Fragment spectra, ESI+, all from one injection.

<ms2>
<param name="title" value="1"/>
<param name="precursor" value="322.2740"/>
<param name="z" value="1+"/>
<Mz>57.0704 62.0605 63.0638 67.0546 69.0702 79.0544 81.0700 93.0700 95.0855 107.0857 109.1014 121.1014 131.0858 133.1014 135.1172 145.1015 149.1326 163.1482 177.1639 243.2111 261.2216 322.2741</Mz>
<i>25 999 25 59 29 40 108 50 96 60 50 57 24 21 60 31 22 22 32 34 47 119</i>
<ion>"" "C2H8NO+" "" "C5H7+" "" "C6H7+" "C6H9+" "C7H9+" "C7H11+" "C8H11+" "C8H13+" "C9H13+" "" "" "C10H15+" "" "" "" "" "" "C18H29O+ loss of C2H7NO" "C20H36NO2+ precursor"</ion>
</ms2>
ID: Tentatively the lipid NAE 18:3 (C20H35NO2, [M+H]+). It comes off at 4.7 min.

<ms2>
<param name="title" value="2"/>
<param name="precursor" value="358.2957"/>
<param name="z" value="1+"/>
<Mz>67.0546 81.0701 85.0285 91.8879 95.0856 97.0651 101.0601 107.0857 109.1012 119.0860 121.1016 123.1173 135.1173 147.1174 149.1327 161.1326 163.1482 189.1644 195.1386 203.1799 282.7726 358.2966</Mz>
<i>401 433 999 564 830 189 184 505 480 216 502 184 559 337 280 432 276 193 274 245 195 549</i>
<ion>"C5H7+" "C6H9+" "C4H5O2+" "" "C7H11+" "C6H9O+" "C5H9O2+" "C8H11+" "C8H13+" "C9H11+" "C9H13+" "C9H15+" "C10H15+" "C11H15+" "C11H17+" "C12H17+" "C12H19+" "C14H21+" "C12H19O2+" "" "" "C20H40NO4+ precursor"</ion>
</ms2>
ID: The ion is C20H40NO4+. Class: Carboxylic acids and derivatives. This scan alone may not settle the call. It comes off at 4.8 min.

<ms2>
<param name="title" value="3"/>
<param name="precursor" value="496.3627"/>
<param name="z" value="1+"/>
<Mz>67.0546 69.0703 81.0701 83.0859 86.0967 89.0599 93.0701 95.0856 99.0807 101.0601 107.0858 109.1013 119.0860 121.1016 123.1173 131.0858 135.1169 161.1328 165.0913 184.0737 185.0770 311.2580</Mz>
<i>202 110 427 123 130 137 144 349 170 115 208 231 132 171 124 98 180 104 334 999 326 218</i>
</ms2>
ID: Fragments with one fitting formula: 165.0913 C10H13O2+, 161.1328 C12H17+, 135.1169 C10H15+, 131.0858 C10H11+, 123.1173 C9H15+, 121.1016 C9H13+, 119.0860 C9H11+, 109.1013 C8H13+, 107.0858 C8H11+, 101.0601 C5H9O2+, 99.0807 C6H11O+, 95.0856 C7H11+, 93.0701 C7H9+, 89.0599 C4H9O2+, 86.0967 C5H12N+, 83.0859 C6H11+, 81.0701 C6H9+, 69.0703 C5H9+, 67.0546 C5H7+. No formula scored well. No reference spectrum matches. It comes off at 4.8 min.

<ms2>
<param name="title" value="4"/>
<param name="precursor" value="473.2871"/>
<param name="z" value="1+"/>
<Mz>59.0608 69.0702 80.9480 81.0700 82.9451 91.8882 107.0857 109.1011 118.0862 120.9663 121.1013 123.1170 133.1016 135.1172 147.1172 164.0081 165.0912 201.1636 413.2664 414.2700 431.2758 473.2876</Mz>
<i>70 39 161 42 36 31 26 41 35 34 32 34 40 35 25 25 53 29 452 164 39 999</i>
<ion>"" "C5H9+" "" "C6H9+" "" "" "C8H11+" "C8H13+" "" "" "C9H13+" "C9H15+" "C10H13+" "C10H15+" "C11H15+" "" "C10H13O2+" "C15H21+" "C24H38NaO4+ loss of C2H4O2" "" "" "C26H42NaO6+ precursor"</ion>
</ms2>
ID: Best ion formula, uncertain: C26H42NaO6+. It comes off at 4.8 min.

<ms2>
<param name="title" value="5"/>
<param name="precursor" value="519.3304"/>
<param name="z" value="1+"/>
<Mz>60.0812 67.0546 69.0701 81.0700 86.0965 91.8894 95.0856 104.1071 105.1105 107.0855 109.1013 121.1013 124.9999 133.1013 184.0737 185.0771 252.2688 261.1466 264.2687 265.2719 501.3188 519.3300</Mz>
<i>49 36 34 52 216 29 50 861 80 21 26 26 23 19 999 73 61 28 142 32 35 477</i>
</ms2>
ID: Fragments with one fitting formula: 104.1071 C5H14NO+, 86.0965 C5H12N+, 81.0700 C6H9+. Candidate ion formulas, none certain: C29H44N4NaO3+ (86% of fragment height). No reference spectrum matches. It comes off at 4.9 min.

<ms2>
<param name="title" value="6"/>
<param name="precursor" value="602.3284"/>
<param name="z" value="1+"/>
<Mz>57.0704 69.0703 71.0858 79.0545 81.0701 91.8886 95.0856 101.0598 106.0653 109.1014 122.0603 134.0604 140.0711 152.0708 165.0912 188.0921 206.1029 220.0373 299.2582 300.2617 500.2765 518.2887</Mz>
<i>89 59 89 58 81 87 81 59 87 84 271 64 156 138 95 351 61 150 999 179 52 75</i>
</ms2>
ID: Fragments with one fitting formula: 165.0912 C10H13O2+, 152.0708 C8H10NO2+, 140.0711 C7H10NO2+, 122.0603 C7H8NO+, 109.1014 C8H13+, 106.0653 C7H8N+, 101.0598 C5H9O2+, 95.0856 C7H11+, 81.0701 C6H9+, 79.0545 C6H7+, 71.0858 C5H11+, 69.0703 C5H9+, 57.0704 C4H9+. Candidate ion formulas, none certain: C28H48N3O11+ (86% of fragment height). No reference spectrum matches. It comes off at 4.9 min.

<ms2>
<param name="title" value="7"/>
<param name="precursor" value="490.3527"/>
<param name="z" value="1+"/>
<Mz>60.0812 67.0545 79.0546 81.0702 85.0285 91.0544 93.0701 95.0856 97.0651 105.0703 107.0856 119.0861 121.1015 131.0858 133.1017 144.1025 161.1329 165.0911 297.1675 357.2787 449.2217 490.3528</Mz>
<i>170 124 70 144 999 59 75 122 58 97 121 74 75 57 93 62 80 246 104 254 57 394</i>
<ion>"C3H10N+" "C5H7+" "C6H7+" "C6H9+" "C4H5O2+" "C7H7+" "C7H9+" "C7H11+" "C6H9O+" "C8H9+" "C8H11+" "C9H11+" "C9H13+" "C10H11+" "C10H13+" "C7H14NO2+" "C12H17+" "C10H13O2+" "" "C24H37O2+" "" "C29H48NO5+ precursor"</ion>
</ms2>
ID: Tentatively the lipid CAR 22:5;O (C29H47NO5, [M+H]+). It comes off at 4.9 min.

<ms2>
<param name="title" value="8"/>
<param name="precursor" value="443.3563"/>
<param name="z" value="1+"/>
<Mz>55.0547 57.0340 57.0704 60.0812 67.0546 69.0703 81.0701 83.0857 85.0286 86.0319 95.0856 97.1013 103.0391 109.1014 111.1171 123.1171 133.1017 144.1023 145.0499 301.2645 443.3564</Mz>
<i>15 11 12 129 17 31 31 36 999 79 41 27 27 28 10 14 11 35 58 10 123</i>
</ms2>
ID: Fragments with one fitting formula: 145.0499 C6H9O4+, 85.0286 C4H5O2+, 60.0812 C3H10N+. No formula scored well. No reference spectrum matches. It comes off at 5.0 min.

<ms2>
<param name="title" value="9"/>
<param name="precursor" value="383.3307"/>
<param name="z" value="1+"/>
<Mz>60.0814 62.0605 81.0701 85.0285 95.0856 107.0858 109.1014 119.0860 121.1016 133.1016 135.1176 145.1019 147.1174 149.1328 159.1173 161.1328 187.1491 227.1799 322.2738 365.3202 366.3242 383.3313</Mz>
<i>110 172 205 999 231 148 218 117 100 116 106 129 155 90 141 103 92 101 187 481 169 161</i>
<ion>"" "" "C6H9+" "" "C7H11+" "C8H11+" "C8H13+" "C9H11+" "C9H13+" "C10H13+" "C10H15+" "C11H13+" "C11H15+" "C11H17+" "C12H15+" "C12H17+" "C14H19+" "C17H23+" "" "C27H41+ loss of H2O" "" "C27H43O+ precursor"</ion>
</ms2>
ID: The ion is C27H43O+. Class: Steroids and steroid derivatives. It comes off at 5.0 min.

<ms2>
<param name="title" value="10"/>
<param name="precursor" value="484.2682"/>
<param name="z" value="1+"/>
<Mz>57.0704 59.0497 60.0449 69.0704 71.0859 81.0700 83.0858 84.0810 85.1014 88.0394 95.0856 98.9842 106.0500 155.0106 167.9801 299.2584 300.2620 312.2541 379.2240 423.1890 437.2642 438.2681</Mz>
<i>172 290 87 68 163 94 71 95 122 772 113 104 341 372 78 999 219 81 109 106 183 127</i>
<ion>"C4H9+" "C3H7O+" "C2H6NO+" "C5H9+" "C5H11+" "C6H9+" "C6H11+" "C5H10N+" "C6H13+" "C3H6NO2+" "C7H11+" "H4O4P+" "C3H8NO3+" "C3H8O5P+" "" "C18H35O3+" "" "C18H34NO3+" "C18H36O6P+" "" "" ""</ion>
</ms2>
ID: Tentatively the lipid LPS 15:0 (C21H42NO9P, [M+H]+). It comes off at 5.0 min.

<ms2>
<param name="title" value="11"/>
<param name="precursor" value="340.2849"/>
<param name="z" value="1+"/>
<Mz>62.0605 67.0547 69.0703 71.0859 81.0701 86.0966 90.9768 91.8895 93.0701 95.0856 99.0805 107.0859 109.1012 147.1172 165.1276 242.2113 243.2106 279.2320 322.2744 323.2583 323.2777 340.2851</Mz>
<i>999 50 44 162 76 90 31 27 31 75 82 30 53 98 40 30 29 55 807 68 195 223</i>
<ion>"C2H8NO+" "C5H7+" "C5H9+" "C5H11+" "C6H9+" "C5H12N+" "" "" "" "C7H11+" "C6H11O+" "" "C8H13+" "C11H15+" "" "" "" "C18H31O2+ loss of C2H7NO" "C20H36NO2+ loss of H2O" "C20H35O3+ loss of NH3" "" "C20H38NO3+ precursor"</ion>
</ms2>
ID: Ion C20H38NO3+, likely [M+H]+ of C20H37NO3; structure open. It comes off at 5.0 min.

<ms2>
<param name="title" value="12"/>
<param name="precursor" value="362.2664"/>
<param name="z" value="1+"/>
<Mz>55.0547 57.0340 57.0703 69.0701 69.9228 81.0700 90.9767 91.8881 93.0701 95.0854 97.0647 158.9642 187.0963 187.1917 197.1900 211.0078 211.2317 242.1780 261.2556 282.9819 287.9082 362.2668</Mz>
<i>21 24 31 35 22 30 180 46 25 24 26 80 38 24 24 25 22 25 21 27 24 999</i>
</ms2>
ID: The ion is C20H37NNaO3+. This ion alone may not settle the call. It comes off at 5.1 min.

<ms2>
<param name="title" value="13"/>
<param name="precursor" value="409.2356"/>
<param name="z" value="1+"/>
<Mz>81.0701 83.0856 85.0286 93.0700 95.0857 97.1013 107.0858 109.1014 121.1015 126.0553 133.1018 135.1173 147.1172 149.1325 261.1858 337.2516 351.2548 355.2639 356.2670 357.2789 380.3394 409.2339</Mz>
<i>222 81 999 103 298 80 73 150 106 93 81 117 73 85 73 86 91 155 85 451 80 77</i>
<ion>"C6H9+" "C6H11+" "C4H5O2+" "C7H9+" "C7H11+" "C7H13+" "C8H11+" "C8H13+" "C9H13+" "" "C10H13+" "C10H15+" "C11H15+" "C11H17+" "" "C19H38KO2+ loss of C2O3" "" "" "" "" "" "C21H38KO5+ precursor"</ion>
</ms2>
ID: Ion C21H38KO5+, likely [M+K]+ of C21H38O5; structure open. This ion alone may not settle the call. It comes off at 5.1 min.

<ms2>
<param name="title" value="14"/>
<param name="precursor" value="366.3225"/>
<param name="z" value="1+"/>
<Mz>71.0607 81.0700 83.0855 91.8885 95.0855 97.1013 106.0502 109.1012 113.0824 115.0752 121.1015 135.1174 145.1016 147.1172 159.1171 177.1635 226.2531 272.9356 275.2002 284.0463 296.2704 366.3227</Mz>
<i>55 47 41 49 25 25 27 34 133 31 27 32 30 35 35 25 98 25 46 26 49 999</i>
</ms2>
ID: Fragments with one fitting formula: 159.1171 C12H15+, 147.1172 C11H15+, 145.1016 C11H13+, 135.1174 C10H15+, 121.1015 C9H13+, 115.0752 C6H11O2+, 113.0824 C4H9N4+, 109.1012 C8H13+, 106.0502 C3H8NO3+, 97.1013 C7H13+, 95.0855 C7H11+, 83.0855 C6H11+, 81.0700 C6H9+, 71.0607 C3H7N2+. No formula scored well. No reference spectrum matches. It comes off at 5.1 min.

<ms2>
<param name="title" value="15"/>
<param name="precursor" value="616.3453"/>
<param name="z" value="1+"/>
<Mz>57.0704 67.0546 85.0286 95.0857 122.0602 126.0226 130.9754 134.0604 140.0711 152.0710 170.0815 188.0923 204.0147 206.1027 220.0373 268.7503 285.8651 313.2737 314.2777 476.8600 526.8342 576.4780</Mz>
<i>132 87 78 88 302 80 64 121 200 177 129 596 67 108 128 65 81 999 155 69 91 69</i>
<ion>"C4H9+" "C5H7+" "C4H5O2+" "C7H11+" "C7H8NO+" "" "" "C8H8NO+" "C7H10NO2+" "C8H10NO2+" "C8H12NO3+" "C8H14NO4+" "C6H6NO7+" "C8H16NO5+" "C7H11NO5P+" "" "" "C19H37O3+" "" "" "" ""</ion>
</ms2>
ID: Ion C27H55NO12P+, likely [M+H]+ of C27H54NO12P; structure open. Class: Glycerophospholipids. It comes off at 5.1 min.
Chance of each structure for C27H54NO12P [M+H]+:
CCCCCCCCCCCCCCCC(=O)OCC(O)COP(=O)(O)OCCNCC1(O)OCC(O)C(O)C1O (23%)
CCCCCCCCCCCCCCCC(=O)OC(CO)COP(=O)(O)OCCNCC1(O)OCC(O)C(O)C1O (9%)
other (68%)

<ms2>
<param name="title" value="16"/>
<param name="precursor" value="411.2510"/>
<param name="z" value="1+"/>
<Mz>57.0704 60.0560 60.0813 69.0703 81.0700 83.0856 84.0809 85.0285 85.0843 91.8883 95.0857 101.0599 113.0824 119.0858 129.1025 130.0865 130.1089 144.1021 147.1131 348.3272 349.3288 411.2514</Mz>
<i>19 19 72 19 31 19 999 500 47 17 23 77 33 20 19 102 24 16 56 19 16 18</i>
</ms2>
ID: Fragments with one fitting formula: 147.1131 C6H15N2O2+, 130.0865 C6H12NO2+, 101.0599 C5H9O2+, 85.0285 C4H5O2+, 84.0809 C5H10N+, 60.0813 C3H10N+. No formula scored well. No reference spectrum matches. It comes off at 5.2 min.

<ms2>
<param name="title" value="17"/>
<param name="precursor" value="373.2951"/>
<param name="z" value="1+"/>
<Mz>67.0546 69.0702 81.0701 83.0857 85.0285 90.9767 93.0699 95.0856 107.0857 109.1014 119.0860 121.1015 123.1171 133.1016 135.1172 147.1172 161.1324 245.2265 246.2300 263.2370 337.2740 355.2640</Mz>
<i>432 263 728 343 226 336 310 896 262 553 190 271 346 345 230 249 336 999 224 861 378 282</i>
<ion>"C5H7+" "C5H9+" "C6H9+" "C6H11+" "C4H5O2+" "" "C7H9+" "C7H11+" "C8H11+" "C8H13+" "C9H11+" "C9H13+" "C9H15+" "C10H13+" "C10H15+" "C11H15+" "C12H17+" "C18H29+" "" "C18H31O+" "C21H37O3+ loss of 2 H2O" ""</ion>
</ms2>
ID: Tentatively the lipid MG 18:1;O (C21H40O5, [M+H]+). It comes off at 5.2 min.

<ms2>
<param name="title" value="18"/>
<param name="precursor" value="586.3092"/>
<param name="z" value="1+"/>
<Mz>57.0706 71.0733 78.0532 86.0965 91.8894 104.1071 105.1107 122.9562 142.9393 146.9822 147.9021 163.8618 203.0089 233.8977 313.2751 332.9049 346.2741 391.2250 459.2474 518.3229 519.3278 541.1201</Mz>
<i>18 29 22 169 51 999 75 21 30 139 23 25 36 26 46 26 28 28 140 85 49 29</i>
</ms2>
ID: Fragments with one fitting formula: 104.1071 C5H14NO+, 86.0965 C5H12N+. No formula scored well. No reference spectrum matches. It comes off at 5.3 min.

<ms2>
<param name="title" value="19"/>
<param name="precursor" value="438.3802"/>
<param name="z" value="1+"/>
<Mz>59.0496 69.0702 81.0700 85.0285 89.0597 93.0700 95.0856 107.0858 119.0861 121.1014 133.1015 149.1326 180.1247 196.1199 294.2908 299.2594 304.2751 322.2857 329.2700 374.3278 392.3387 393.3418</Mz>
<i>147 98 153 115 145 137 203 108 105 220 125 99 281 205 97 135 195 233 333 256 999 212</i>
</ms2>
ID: Precursor loses C2H6O to 392.3387. Fragments with one fitting formula: 149.1326 C11H17+, 133.1015 C10H13+, 121.1014 C9H13+, 119.0861 C9H11+, 107.0858 C8H11+, 95.0856 C7H11+, 93.0700 C7H9+, 89.0597 C4H9O2+, 85.0285 C4H5O2+, 81.0700 C6H9+, 69.0702 C5H9+, 59.0496 C3H7O+. No formula scored well. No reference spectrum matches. It comes off at 5.3 min.

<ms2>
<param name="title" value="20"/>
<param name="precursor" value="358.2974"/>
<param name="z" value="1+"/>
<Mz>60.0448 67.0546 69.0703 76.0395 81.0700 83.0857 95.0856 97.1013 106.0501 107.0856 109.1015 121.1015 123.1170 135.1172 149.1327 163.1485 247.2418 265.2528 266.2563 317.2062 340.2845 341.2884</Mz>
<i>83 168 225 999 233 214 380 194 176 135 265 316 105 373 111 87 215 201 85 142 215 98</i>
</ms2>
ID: Fragments with one fitting formula: 149.1327 C11H17+, 135.1172 C10H15+, 123.1170 C9H15+, 121.1015 C9H13+, 109.1015 C8H13+, 107.0856 C8H11+, 106.0501 C3H8NO3+, 97.1013 C7H13+, 95.0856 C7H11+, 83.0857 C6H11+, 81.0700 C6H9+, 76.0395 C2H6NO2+, 69.0703 C5H9+, 67.0546 C5H7+, 60.0448 C2H6NO+. No formula scored well. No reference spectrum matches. It comes off at 5.3 min.

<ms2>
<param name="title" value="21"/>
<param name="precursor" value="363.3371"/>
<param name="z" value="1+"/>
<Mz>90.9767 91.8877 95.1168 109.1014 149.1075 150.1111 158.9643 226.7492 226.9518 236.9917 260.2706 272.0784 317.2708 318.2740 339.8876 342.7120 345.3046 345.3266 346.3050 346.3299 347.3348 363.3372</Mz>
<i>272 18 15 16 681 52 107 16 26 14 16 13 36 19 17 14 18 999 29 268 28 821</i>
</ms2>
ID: Precursor loses H2O to 345.3266. Candidate ion formulas, none certain: C23H43N2O+ (40% of fragment height). If right, neutral C23H42N2O, [M+H]+. If C23H43N2O+: fragments: 345.3266 C23H41N2+, 149.1075 C9H13N2+. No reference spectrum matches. It comes off at 5.4 min.

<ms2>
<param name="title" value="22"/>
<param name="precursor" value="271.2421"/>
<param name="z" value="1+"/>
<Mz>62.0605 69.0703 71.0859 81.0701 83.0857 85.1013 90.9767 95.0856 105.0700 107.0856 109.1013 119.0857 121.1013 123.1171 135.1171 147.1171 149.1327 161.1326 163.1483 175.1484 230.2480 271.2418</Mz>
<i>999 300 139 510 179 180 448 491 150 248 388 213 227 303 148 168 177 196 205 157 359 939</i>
<ion>"" "C5H9+" "C5H11+" "C6H9+" "C6H11+" "C6H13+" "" "C7H11+" "C8H9+" "C8H11+" "C8H13+" "C9H11+" "C9H13+" "C9H15+" "C10H15+" "C11H15+" "C11H17+" "C12H17+" "C12H19+" "C13H19+ loss of C7H12" "" "C20H31+ precursor"</ion>
</ms2>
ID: The ion is C20H31+. It comes off at 5.5 min.
